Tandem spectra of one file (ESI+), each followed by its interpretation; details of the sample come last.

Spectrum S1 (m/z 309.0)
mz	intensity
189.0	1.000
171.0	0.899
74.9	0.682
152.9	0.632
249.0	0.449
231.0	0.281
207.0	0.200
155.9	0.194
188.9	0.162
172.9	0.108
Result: Reads as inorganic or metal-containing ion. Estimated probability 0.80. tR 3.2 min.

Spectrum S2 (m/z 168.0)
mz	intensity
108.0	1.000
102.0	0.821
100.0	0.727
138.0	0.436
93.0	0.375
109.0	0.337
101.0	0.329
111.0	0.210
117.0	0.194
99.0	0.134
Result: Probably not a sample metabolite as such: magnesium adduct ion, MgC5H8N2OS+. Estimated probability 0.67. tR 3.3 min.

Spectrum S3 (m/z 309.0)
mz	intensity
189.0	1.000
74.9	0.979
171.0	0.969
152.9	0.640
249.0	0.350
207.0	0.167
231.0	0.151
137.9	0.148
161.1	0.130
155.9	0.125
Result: Reads as inorganic or metal-containing ion. Estimated probability 0.80. tR 3.3 min.

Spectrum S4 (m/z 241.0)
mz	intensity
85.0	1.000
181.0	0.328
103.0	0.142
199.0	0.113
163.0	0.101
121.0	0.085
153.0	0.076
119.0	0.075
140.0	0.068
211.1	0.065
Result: Reads as inorganic or metal-containing ion. Estimated probability 0.80. tR 3.3 min.

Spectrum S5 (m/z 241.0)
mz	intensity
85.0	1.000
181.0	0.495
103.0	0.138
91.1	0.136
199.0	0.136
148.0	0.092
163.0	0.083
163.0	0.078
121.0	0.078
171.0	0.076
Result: Reads as inorganic or metal-containing ion. Estimated probability 0.80. tR 3.4 min.

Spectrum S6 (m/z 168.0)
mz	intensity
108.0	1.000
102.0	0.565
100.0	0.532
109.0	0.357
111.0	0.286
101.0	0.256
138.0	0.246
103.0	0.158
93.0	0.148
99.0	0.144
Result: Probably not a sample metabolite as such: magnesium adduct ion, MgC5H8N2OS+. Estimated probability 0.67. tR 3.5 min.

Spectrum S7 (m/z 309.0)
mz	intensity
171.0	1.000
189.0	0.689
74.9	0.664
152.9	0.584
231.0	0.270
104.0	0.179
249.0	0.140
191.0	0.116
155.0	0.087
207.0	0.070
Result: Reads as inorganic or metal-containing ion. Estimated probability 0.80. tR 3.6 min.

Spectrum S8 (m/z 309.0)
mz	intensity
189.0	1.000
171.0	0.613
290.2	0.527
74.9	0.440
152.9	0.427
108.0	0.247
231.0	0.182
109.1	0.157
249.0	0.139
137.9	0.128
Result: Reads as inorganic or metal-containing ion. A better scan would help confirm this. Estimated probability 0.78. tR 3.6 min.

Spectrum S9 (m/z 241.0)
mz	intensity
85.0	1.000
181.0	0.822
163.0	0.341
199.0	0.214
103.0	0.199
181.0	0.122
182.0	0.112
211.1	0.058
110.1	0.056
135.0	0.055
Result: Reads as inorganic or metal-containing ion. Estimated probability 0.80. tR 3.6 min.

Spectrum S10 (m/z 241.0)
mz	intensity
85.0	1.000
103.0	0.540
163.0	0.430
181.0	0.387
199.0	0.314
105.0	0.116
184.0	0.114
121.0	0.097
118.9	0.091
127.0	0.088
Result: Reads as inorganic or metal-containing ion. Estimated probability 0.80. tR 3.6 min.

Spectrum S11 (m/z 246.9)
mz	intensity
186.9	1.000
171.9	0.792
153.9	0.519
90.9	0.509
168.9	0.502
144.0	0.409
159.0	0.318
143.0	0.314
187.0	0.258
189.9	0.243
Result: Reads as inorganic or metal-containing ion. A better scan would help confirm this. Estimated probability 0.70. tR 3.7 min.

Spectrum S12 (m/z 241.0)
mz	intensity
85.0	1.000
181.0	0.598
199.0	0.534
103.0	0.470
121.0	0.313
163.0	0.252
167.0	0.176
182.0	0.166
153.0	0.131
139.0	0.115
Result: Reads as inorganic or metal-containing ion. Estimated probability 0.80. tR 3.7 min.

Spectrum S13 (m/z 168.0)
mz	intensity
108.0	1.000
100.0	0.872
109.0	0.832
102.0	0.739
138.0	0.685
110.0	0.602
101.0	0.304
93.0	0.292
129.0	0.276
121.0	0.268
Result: Probably not a sample metabolite as such: magnesium adduct ion, MgC5H8N2OS+. Estimated probability 0.67. tR 3.7 min.

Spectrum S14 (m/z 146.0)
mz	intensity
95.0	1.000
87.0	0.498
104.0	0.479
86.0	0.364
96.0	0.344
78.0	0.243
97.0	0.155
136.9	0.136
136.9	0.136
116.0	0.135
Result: Reads as inorganic or metal-containing ion. A better scan would help confirm this. Estimated probability 0.71. tR 3.8 min.

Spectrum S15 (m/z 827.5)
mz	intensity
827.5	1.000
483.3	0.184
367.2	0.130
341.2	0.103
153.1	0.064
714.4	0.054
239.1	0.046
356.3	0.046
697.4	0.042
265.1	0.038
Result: [M+Na]+ of C45H72O12; best candidate, uncertain: Oligomycin B, CCC1C=CC=CCC(C)C(O)C(C)(O)C(=O)C(C)C(O)C(C)C(=O)C(C)C(O)C(C)C=CC(=O)OC2C(C)C(CC1)OC1(OC(CC(C)O)C(C)CC1=O)C2C. Estimated probability 0.50. tR 4.2 min.
Chance of each structure for C45H72O12 [M+Na]+: Oligomycin B, CCC1C=CC=CCC(C)C(O)C(C)(O)C(=O)C(C)C(O)C(C)C(=O)C(C)C(O)C(C)C=CC(=O)OC2C(C)C(CC1)OC1(OC(CC(C)O)C(C)CC1=O)C2C 50%; 41-Demethylhomooligomycin B, CCC1C2OC(=O)C=CC(C)C(O)C(C)C(=O)C(C)C(O)C(C)C(=O)C(C)(O)C(O)C(C)CC=CC=CC(C)CCC(OC13OC(CC(C)O)C(C)CC3=O)C2C 6%; CCCC1OC2(OC3CCC(CC)C=CC=CCC(CO)C(O)C(C)(O)C(=O)C(C)C(O)C(C)C(=O)C(C)C(O)C(C)C=CC(=O)OC(C3C)C2C)C(=O)CC1C (in silico) 3%; not listed 41%

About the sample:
Instrument: Maxis II HD Bruker q-TOF
Study design: A library of pure natural product standards isolated from various species was analyzed by untargeted LC-MS/MS in positive ion mode to build spectral libraries. of 96-well plates were pooled by column, and blank runs are included.
Run type: standard
Title: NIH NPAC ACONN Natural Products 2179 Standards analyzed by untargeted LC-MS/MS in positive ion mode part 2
